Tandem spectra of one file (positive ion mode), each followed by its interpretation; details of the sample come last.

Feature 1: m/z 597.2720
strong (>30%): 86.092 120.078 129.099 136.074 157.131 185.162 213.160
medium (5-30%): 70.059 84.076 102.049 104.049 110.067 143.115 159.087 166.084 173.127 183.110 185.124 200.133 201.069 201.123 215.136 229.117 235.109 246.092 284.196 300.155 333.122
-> Fragments with one fitting formula: 104.049 C7H6N+. No formula scored well. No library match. Eluted at 3.8 min.

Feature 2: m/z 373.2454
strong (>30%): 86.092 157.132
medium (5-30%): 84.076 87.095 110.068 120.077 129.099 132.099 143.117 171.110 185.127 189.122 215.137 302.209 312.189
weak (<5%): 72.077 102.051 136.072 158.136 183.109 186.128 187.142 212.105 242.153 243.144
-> Ion formula C17H33N4O5+; adduct and structure open. This scan alone may not settle the call. Eluted at 3.8 min.

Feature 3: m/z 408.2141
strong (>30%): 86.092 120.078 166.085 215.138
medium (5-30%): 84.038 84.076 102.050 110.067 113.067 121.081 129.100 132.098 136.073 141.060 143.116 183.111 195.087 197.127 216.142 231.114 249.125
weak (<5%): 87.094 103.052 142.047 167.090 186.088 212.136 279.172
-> Ion formula C20H30N3O6+; adduct and structure open. This scan alone may not settle the call. Eluted at 3.9 min.

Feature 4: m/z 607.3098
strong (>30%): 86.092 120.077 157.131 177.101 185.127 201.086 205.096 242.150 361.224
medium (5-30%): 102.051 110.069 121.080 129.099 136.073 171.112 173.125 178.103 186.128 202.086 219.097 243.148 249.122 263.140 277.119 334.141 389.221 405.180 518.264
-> Ion C28H43N6O9+, likely [M+H]+ of C28H42N6O9; structure open. Eluted at 3.9 min.
Structure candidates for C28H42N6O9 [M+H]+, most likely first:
  CC(C)CC(NC(=O)C(C)N)C(=O)NCC(=O)NC(Cc1ccccc1)C(=O)NC(CCC(=O)O)C(=O)NC(C)C(=O)O (in silico) 11%
  other 89%
Peak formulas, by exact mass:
  405.180 C21H27NO7+•
  389.221 C25H29N2O2+
  334.141 C16H20N3O5+
  263.140 C14H19N2O3+
  243.148 C15H19N2O+
  242.150 C11H20N3O3+
  205.096 C9H11N5O+•
  202.086 C12H12NO2+
  201.086 C8H13N2O4+
  177.101 C8H11N5+•

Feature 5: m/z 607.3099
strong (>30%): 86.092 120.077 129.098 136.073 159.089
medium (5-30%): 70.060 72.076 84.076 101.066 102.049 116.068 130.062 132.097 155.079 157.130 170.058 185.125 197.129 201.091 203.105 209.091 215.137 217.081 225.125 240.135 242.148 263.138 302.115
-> Ion C28H43N6O9+, likely [M+H]+ of C28H42N6O9; structure open. This scan alone may not settle the call. Eluted at 3.9 min.
Peak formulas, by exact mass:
  263.138 C14H19N2O3+
  242.148 C9H18N6O2+•
  240.135 C11H18N3O3+
  225.125 C14H15N3+•
  217.081 C6H11N5O4+•
  209.091 C10H13N2O3+
  203.105 C9H11N6+
  201.091 C13H13O2+
  197.129 C10H17N2O2+
  170.058 C9H6N4+•
  130.062 C4H8N3O2+

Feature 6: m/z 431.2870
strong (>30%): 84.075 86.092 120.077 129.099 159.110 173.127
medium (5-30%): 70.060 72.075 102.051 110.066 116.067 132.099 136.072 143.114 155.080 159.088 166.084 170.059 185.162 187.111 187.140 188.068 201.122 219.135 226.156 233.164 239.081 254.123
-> Ion formula C20H39N4O6+; adduct and structure open. This scan alone may not settle the call. Eluted at 4.0 min.

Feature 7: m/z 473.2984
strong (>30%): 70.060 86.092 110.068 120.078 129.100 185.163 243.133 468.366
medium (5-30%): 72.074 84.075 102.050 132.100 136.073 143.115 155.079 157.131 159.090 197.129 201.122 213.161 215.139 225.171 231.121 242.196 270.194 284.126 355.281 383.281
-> Ion formula C22H41N4O7+; adduct and structure open. This scan alone may not settle the call. Eluted at 4.1 min.

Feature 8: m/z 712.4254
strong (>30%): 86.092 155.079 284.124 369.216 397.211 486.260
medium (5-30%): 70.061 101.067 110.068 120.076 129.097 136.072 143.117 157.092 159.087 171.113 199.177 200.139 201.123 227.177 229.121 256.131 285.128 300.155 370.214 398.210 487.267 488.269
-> Ion C33H58N7O10+, likely [M+H]+ of C33H57N7O10; structure open. This scan alone may not settle the call. Eluted at 4.1 min.
Peak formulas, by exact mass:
  398.210 C24H30O5+•
  397.211 C20H31NO7+•
  369.216 C22H29N2O3+
  256.131 C12H14N7+
  229.121 C13H15N3O+•
  200.139 C9H18N3O2+
  171.113 C8H15N2O2+
  155.079 C5H9N5O+•

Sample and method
Organism or sample type: Homo sapiens
Acquired on: maXis
Clinical group: cystic fibrosis
Material: sputum
Extract: ethyl acetate and methanol
Method: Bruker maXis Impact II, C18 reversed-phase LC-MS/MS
Dataset: Longitudinal CF Sputum Samples
Repository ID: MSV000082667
